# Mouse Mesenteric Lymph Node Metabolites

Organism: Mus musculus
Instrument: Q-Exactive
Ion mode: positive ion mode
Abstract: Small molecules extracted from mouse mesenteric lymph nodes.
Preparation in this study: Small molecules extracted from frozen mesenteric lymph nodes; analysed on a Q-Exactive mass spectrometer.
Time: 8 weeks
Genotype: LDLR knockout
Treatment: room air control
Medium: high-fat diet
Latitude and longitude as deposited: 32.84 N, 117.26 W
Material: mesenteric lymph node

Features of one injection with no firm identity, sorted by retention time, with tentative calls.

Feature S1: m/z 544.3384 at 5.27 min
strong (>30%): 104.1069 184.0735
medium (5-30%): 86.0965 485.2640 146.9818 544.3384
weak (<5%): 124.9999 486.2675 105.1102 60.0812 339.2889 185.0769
Peaks explained: 485.2640 C23H43NaO7P+, 146.9818 C2H5NaO4P+, 104.1069 C5H14NO+, 86.0965 C5H12N+. C26H52NNaO7P+; most likely C26H52NO7P as [M+Na]+. No structure assigned. Likely class: Glycerophospholipids. (p = 0.79)

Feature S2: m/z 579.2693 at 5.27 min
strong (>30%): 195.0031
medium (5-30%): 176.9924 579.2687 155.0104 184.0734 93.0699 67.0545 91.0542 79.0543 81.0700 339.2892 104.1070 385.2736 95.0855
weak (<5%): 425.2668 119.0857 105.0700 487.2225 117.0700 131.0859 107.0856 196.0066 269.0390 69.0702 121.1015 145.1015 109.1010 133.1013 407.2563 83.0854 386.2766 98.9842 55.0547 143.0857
Probably LPG 22:6, C28H45O9P, as [M+Na]+. (p = 0.71)

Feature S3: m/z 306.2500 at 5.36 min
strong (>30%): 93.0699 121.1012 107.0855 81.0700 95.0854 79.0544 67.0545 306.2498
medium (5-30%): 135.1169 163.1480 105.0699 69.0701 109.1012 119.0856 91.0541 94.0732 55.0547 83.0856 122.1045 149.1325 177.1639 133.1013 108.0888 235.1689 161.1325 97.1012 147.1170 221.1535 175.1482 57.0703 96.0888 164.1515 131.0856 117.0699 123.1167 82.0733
Small ions: 95.0854 C7H11+, 93.0699 C7H9+, 81.0700 C6H9+.

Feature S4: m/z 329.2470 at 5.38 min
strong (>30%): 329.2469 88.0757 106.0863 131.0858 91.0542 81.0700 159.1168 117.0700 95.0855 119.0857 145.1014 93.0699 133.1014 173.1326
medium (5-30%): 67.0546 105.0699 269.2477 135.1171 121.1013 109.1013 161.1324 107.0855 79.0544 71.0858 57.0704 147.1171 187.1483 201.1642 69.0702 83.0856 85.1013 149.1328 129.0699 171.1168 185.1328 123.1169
Assigned ions: 131.0858 C10H11+, 91.0542 C7H7+. Ion formula C22H33O2+; adduct and structure open. (p = 1.00)

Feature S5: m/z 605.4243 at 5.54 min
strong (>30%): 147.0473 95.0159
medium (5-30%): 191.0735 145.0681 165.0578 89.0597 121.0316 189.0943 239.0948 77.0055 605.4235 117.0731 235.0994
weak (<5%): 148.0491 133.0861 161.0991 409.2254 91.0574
Ion formula C30H62NaO10+; adduct and structure open. Another ion of the same compound would help confirm this. Some main peaks are unassigned, so the spectrum may be mixed.

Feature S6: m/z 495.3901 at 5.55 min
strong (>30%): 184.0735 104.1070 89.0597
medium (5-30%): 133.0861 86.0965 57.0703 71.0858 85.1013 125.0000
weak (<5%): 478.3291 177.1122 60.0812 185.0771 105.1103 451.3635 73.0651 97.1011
Small ions: 104.1070 C5H14NO+, 89.0597 C4H9O2+, 86.0965 C5H12N+. Often a marker: 104.1070 (choline), 89.0597 (polyethylene glycol unit); isomers are possible.

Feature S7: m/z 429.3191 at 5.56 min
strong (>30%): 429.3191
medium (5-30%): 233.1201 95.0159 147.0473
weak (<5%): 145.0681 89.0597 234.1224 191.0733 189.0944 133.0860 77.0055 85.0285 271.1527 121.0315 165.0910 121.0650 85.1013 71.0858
Ion formula C22H46NaO6+; adduct and structure open. Another ion of the same compound would help confirm this.

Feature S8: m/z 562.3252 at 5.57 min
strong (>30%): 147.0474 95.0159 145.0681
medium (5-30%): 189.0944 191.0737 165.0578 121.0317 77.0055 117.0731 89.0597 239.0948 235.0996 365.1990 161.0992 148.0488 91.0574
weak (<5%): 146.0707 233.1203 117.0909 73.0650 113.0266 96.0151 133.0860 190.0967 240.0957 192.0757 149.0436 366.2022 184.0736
Ion formula probably C26H54KNO7P+. Another ion of the same compound would help confirm this. Some main peaks are unassigned, so the spectrum may be mixed.
